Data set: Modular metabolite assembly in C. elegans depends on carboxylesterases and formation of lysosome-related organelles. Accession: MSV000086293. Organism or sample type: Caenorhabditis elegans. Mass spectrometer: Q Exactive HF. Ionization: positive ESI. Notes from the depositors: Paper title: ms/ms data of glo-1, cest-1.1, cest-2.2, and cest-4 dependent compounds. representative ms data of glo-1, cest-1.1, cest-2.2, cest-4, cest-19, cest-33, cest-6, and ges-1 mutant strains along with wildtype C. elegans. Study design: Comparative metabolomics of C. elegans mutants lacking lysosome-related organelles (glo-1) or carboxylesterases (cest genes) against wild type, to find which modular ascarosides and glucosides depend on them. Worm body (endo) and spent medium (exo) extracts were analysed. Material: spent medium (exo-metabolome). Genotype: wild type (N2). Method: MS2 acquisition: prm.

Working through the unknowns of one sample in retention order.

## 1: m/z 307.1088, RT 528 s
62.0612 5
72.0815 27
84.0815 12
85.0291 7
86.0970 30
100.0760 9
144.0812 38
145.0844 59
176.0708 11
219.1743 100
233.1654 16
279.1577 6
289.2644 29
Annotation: By mass alone: 144.0812 C10H10N+, 100.0760 C5H10NO+, 86.0970 C5H12N+, 85.0291 C4H5O2+, 84.0815 C5H10N+, 72.0815 C4H10N+.

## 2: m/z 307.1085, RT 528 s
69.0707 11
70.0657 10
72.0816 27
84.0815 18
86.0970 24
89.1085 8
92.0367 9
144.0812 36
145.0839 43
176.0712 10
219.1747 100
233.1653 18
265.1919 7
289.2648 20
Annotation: By mass alone: 144.0812 C10H10N+, 86.0970 C5H12N+, 84.0815 C5H10N+, 72.0816 C4H10N+, 70.0657 C4H8N+, 69.0707 C5H9+.

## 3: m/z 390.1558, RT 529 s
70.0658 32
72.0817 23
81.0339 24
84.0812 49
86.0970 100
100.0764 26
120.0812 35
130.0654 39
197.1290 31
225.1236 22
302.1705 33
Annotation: By mass alone: 130.0654 C9H8N+, 120.0812 C8H10N+, 100.0764 C5H10NO+, 86.0970 C5H12N+, 84.0812 C5H10N+, 81.0339 C5H5O+, 70.0658 C4H8N+.

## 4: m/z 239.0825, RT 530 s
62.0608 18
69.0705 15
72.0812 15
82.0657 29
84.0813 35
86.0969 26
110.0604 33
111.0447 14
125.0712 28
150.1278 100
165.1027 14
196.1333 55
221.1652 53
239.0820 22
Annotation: By mass alone: 165.1027 C9H13N2O+, 111.0447 C6H7O2+, 86.0969 C5H12N+, 84.0813 C5H10N+, 82.0657 C5H8N+, 72.0812 C4H10N+, 69.0705 C5H9+, 62.0608 C2H8NO+.

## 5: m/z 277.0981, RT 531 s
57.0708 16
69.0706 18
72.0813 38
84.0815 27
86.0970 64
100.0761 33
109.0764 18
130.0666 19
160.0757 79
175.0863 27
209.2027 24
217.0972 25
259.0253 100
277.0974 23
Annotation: By mass alone: 109.0764 C6H9N2+, 100.0761 C5H10NO+, 86.0970 C5H12N+, 84.0815 C5H10N+, 72.0813 C4H10N+, 69.0706 C5H9+.

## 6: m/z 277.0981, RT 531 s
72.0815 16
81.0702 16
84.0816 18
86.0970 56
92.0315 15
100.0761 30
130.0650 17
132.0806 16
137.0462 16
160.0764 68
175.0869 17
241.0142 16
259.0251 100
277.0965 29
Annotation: By mass alone: 130.0650 C9H8N+, 100.0761 C5H10NO+, 86.0970 C5H12N+, 84.0816 C5H10N+, 81.0702 C6H9+, 72.0815 C4H10N+.

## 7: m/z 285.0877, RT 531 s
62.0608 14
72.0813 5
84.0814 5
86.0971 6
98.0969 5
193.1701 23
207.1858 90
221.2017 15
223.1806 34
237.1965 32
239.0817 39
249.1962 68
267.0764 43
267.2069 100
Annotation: By mass alone: 84.0814 C5H10N+, 62.0608 C2H8NO+.

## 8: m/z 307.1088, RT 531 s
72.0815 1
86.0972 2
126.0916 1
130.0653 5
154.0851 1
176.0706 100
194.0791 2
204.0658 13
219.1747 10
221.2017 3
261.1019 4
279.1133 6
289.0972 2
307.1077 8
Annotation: Formula candidates: C18H15N2O3+ 0.69. The first would be C18H14N2O3 as [M+H]+. Under C18H15N2O3+: fragments: 279.1133 C17H15N2O2+, 204.0658 C11H10NO3+, 176.0706 C10H10NO2+, 130.0653 C9H8N+.

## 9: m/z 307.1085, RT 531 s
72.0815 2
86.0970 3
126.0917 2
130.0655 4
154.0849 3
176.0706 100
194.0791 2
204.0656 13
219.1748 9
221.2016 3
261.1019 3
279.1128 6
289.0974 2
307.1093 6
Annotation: Formula candidates: C18H15N2O3+ 0.76. The first would be C18H14N2O3 as [M+H]+. Under C18H15N2O3+: peaks explained: 279.1128 C17H15N2O2+, 204.0656 C11H10NO3+, 176.0706 C10H10NO2+, 130.0655 C9H8N+.

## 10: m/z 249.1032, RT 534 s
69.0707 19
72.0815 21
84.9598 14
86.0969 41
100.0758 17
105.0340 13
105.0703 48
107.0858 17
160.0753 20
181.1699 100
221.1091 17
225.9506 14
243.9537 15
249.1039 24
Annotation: Neutral losses: CO to 221.1091. By mass alone: 107.0858 C8H11+, 105.0703 C8H9+, 100.0758 C5H10NO+, 86.0969 C5H12N+, 72.0815 C4H10N+.

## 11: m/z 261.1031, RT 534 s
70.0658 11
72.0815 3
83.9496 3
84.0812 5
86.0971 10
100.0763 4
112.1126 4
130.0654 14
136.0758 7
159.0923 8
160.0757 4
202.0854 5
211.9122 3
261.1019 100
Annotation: By mass alone: 136.0758 C8H10NO+, 112.1126 C7H14N+, 100.0763 C5H10NO+, 86.0971 C5H12N+, 84.0812 C5H10N+, 72.0815 C4H10N+, 70.0658 C4H8N+. Formula candidates: C17H13N2O+ 0.34.

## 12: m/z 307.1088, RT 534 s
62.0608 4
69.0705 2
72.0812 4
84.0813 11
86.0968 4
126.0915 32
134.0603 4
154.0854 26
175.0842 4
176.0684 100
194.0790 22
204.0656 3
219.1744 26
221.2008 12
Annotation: By mass alone: 126.0915 C7H12NO+, 84.0813 C5H10N+.

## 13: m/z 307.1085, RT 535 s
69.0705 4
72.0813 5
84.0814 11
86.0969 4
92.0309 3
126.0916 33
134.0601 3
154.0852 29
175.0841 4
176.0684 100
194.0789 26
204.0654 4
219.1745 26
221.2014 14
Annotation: By mass alone: 126.0916 C7H12NO+, 84.0814 C5H10N+.

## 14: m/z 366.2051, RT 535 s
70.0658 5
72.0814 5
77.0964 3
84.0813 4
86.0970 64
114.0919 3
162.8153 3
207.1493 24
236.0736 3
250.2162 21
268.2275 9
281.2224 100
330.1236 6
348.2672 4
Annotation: By mass alone: 86.0970 C5H12N+, 70.0658 C4H8N+.

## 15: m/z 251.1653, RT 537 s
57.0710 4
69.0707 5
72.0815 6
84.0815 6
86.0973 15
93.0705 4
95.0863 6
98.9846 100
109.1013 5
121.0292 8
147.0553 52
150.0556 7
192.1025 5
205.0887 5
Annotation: By mass alone: 95.0863 C7H11+, 84.0815 C5H10N+, 72.0815 C4H10N+, 69.0707 C5H9+.

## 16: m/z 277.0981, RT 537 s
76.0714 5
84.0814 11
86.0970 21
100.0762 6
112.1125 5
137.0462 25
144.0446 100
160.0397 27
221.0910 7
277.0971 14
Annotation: By mass alone: 100.0762 C5H10NO+, 86.0970 C5H12N+, 84.0814 C5H10N+. Formula candidates: C17H13N2O2+ 0.13.

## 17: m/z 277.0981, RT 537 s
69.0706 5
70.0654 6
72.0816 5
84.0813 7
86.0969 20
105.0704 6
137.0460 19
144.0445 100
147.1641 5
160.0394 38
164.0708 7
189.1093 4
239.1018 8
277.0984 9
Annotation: By mass alone: 105.0704 C8H9+, 86.0969 C5H12N+, 84.0813 C5H10N+, 72.0816 C4H10N+, 70.0654 C4H8N+, 69.0706 C5H9+. Formula candidates: C17H13N2O2+ 0.15.

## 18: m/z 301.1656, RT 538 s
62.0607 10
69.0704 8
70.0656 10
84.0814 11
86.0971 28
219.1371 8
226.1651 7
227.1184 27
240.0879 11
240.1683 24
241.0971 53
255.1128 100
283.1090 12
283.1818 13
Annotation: Formula candidates: C16H21N4O2+ 0.64. The first would be C16H20N4O2 as [M+H]+. Under C16H21N4O2+: assigned ions: 255.1128 C15H15N2O2+, 241.0971 C14H13N2O2+, 227.1184 C14H15N2O+, 86.0971 C5H12N+, 84.0814 C5H10N+, 70.0656 C4H8N+, 69.0704 C5H9+, 62.0607 C2H8NO+.

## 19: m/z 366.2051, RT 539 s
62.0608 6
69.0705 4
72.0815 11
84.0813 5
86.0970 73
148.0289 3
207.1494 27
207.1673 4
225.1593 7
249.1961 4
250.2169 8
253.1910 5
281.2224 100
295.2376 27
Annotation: By mass alone: 86.0970 C5H12N+, 72.0815 C4H10N+, 62.0608 C2H8NO+.

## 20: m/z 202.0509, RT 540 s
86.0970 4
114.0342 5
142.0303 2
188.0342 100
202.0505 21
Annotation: C11H8NO3+; most likely C11H7NO3 as [M+H]+. No structure assigned. (p = 0.80).
Peaks:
  188.0342 C10H6NO3+ loss of CH2
  202.0505 C11H8NO3+ precursor

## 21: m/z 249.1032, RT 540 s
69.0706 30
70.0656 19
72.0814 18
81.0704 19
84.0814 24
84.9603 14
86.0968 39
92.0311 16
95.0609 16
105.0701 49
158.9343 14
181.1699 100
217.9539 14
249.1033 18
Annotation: By mass alone: 105.0701 C8H9+, 95.0609 C5H7N2+, 86.0968 C5H12N+, 84.0814 C5H10N+, 81.0704 C6H9+, 72.0814 C4H10N+, 70.0656 C4H8N+, 69.0706 C5H9+.

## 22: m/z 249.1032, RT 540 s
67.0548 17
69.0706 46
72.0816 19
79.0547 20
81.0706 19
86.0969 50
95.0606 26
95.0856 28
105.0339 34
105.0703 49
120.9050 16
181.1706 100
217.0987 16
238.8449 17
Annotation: By mass alone: 105.0703 C8H9+, 95.0856 C7H11+, 95.0606 C5H7N2+, 86.0969 C5H12N+, 81.0706 C6H9+, 79.0547 C6H7+, 72.0816 C4H10N+, 69.0706 C5H9+, 67.0548 C5H7+.

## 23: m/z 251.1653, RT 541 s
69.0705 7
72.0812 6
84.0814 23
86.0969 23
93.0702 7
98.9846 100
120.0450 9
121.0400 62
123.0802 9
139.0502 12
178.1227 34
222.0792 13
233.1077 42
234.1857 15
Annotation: By mass alone: 93.0702 C7H9+, 86.0969 C5H12N+, 84.0814 C5H10N+, 72.0812 C4H10N+, 69.0705 C5H9+.

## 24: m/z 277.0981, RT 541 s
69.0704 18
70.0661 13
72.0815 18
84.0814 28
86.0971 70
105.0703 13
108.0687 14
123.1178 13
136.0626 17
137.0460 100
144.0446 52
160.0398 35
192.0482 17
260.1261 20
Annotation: By mass alone: 123.1178 C9H15+, 105.0703 C8H9+, 86.0971 C5H12N+, 84.0814 C5H10N+, 72.0815 C4H10N+, 69.0704 C5H9+.

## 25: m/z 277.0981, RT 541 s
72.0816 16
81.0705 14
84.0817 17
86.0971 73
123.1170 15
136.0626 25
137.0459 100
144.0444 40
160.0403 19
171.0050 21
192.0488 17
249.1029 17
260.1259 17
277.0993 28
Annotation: Neutral losses: CO to 249.1029. By mass alone: 123.1170 C9H15+, 86.0971 C5H12N+, 81.0705 C6H9+, 72.0816 C4H10N+.

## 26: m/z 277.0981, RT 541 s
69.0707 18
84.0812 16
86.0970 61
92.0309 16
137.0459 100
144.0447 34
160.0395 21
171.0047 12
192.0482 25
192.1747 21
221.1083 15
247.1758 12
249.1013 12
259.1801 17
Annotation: By mass alone: 86.0970 C5H12N+, 84.0812 C5H10N+.

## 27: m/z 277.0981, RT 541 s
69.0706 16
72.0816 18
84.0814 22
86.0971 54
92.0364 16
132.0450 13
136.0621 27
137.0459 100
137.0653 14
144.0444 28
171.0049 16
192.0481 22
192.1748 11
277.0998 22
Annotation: By mass alone: 136.0621 C5H6N5+, 86.0971 C5H12N+, 84.0814 C5H10N+, 72.0816 C4H10N+, 69.0706 C5H9+.

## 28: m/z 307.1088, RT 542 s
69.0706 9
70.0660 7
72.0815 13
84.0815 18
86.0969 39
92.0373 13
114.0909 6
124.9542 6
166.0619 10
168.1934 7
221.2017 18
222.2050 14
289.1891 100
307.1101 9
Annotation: Ion formula probably C13H20N2NaO3S+.

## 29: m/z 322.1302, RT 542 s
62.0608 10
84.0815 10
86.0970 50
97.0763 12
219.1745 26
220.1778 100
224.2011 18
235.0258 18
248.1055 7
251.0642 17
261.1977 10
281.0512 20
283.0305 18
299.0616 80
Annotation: By mass alone: 97.0763 C5H9N2+, 86.0970 C5H12N+, 84.0815 C5H10N+, 62.0608 C2H8NO+.
